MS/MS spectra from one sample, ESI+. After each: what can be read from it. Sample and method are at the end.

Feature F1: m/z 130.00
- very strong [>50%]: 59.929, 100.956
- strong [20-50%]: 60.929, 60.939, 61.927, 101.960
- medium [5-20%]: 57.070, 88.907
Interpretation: Reads as inorganic or metal-containing ion. Retention time: 14.6 min.

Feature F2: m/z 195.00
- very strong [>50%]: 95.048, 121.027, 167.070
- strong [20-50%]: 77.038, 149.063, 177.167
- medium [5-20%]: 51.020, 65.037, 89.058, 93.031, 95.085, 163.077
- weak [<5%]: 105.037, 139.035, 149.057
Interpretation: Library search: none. Formula: undetermined. Retention time: 14.6 min.

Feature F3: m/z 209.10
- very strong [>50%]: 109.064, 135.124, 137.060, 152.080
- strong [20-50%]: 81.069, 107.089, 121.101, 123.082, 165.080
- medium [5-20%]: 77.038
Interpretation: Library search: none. Formula: undetermined. Retention time: 14.6 min.

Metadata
Sample origin: Mus musculus
Acquired on: ABI Sciex 5600 TripleTOF
Material: serum
Genotype: wild type
Treatment: PCB126
Run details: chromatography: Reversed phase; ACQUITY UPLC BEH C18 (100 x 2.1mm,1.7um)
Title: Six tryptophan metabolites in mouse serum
